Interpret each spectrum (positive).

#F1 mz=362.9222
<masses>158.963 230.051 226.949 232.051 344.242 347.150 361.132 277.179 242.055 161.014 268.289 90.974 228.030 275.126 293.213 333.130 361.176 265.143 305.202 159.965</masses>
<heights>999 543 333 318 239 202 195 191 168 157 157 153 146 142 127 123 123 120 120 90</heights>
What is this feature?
Reads as inorganic or metal-containing ion. A better scan would help confirm this. Estimated probability 0.78. Retention time: 12.8 min.

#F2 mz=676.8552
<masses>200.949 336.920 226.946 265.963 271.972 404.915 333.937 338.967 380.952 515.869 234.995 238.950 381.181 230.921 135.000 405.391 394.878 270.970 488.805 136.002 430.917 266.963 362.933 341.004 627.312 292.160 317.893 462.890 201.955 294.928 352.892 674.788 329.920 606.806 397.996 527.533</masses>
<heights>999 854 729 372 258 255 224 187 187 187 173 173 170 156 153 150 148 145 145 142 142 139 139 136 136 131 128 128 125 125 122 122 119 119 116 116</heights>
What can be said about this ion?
Reads as inorganic or metal-containing ion. Estimated probability 0.65. Retention time: 12.9 min.

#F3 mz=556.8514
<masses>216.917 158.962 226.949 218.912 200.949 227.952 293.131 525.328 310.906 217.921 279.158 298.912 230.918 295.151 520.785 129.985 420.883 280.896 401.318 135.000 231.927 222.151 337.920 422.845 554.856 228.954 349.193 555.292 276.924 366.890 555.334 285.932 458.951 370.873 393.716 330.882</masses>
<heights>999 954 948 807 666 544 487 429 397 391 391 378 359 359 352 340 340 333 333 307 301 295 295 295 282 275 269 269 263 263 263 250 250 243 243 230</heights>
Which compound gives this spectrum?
Reads as inorganic or metal-containing ion. Estimated probability 0.65. Retention time: 13.0 min.

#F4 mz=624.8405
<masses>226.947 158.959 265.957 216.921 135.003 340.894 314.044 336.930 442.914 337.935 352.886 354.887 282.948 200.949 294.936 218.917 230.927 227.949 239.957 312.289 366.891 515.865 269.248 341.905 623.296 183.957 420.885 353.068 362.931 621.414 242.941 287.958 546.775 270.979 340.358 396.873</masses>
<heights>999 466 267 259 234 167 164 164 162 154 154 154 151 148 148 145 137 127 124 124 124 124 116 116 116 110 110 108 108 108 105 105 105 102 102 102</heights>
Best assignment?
Reads as inorganic or metal-containing ion. Estimated probability 0.65. Retention time: 13.0 min.

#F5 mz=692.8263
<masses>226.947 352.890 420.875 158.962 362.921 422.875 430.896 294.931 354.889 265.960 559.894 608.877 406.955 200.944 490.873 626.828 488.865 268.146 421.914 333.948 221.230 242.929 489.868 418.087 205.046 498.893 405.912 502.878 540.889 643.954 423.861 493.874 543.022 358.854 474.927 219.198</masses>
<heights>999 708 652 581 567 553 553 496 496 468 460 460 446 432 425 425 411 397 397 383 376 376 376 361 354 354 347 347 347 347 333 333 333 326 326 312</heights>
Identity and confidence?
Reads as inorganic or metal-containing ion. Estimated probability 0.65. Retention time: 12.9 min.

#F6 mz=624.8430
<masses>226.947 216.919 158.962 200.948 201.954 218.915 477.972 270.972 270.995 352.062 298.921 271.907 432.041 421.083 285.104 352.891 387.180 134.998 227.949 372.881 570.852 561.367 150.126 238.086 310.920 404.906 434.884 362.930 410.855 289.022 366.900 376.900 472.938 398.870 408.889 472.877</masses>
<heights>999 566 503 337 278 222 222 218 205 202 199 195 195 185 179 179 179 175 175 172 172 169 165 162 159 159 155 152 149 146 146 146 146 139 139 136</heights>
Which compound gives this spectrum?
Reads as inorganic or metal-containing ion. Estimated probability 0.65. Retention time: 13.1 min.

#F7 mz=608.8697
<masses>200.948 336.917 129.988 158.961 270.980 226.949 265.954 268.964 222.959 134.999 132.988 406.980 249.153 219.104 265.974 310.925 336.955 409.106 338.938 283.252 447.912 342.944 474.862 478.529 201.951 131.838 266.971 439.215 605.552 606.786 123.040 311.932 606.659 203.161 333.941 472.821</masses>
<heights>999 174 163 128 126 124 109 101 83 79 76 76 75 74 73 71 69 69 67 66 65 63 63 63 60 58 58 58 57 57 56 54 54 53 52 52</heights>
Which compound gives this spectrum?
Reads as inorganic or metal-containing ion. Estimated probability 0.65. Retention time: 12.6 min.

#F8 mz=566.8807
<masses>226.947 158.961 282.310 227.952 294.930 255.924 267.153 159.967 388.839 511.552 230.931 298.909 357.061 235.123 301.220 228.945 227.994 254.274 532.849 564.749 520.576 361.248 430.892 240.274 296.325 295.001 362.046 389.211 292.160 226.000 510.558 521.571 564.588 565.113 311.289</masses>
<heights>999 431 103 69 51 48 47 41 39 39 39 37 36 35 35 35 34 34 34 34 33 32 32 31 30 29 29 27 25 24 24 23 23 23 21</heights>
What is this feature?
Reads as inorganic or metal-containing ion. A better scan would help confirm this. Estimated probability 0.78. Retention time: 12.6 min.

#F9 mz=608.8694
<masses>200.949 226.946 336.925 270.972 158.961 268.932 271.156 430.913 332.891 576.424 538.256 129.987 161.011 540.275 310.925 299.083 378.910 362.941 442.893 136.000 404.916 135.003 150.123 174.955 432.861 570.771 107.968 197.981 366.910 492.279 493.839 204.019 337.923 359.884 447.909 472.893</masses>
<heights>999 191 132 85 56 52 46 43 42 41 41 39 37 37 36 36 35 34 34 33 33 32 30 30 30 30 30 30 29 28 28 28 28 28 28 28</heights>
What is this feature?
Reads as inorganic or metal-containing ion. Estimated probability 0.65. Retention time: 13.1 min.

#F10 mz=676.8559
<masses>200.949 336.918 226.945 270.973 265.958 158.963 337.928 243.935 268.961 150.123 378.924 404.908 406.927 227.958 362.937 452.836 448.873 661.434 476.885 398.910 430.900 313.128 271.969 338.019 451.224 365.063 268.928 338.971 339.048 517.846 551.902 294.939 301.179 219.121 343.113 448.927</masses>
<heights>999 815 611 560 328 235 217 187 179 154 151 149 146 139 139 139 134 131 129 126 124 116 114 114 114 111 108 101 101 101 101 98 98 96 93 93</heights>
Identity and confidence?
Reads as inorganic or metal-containing ion. Estimated probability 0.65. Retention time: 13.0 min.

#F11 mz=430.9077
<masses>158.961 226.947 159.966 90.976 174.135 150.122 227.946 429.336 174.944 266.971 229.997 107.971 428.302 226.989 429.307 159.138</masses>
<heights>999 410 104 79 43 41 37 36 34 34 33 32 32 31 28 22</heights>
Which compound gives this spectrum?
Reads as inorganic or metal-containing ion. Estimated probability 0.80. Retention time: 13.1 min.

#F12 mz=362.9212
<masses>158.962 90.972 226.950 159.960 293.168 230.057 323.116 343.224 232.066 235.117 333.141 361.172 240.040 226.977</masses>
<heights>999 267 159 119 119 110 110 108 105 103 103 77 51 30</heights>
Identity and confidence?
Reads as inorganic or metal-containing ion. Estimated probability 0.80. Retention time: 12.7 min.

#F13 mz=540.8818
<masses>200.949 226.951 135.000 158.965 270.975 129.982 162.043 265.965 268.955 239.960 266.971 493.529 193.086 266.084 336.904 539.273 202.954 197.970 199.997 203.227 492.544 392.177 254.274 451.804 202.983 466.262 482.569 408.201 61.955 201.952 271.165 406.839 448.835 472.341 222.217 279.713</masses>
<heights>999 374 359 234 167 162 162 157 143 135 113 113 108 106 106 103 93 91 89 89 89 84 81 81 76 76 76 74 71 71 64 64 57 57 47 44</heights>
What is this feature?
Reads as inorganic or metal-containing ion. Estimated probability 0.65. Retention time: 12.7 min.

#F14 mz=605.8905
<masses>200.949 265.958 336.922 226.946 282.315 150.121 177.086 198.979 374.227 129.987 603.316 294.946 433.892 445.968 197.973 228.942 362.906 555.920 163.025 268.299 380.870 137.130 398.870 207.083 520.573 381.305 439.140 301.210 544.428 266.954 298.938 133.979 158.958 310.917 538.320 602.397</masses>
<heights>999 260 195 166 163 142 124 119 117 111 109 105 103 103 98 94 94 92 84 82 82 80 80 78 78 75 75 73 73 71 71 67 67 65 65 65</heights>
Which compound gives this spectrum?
Reads as inorganic or metal-containing ion. Estimated probability 0.65. Retention time: 12.7 min.

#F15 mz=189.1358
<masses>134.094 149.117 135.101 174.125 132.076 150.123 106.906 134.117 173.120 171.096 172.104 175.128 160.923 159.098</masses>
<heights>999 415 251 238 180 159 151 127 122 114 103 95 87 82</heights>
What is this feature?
Best ion formula, uncertain: C7H17N4O2+. Estimated probability 0.62. Retention time: 13.0 min.
Peak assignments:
m/z 134.094 C4H12N3O2+ (C3H5N lost)

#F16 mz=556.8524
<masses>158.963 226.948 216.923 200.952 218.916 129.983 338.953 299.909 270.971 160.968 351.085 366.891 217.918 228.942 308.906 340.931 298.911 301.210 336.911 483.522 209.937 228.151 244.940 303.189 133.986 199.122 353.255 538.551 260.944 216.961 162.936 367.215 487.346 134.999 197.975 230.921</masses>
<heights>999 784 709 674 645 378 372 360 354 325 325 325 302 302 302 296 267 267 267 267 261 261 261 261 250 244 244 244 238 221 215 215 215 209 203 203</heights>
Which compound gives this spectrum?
Reads as inorganic or metal-containing ion. Estimated probability 0.65. Retention time: 12.8 min.

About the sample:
Acquired on: maXis
Sample: run type: blank
Title: CF sinusitis samples
MassIVE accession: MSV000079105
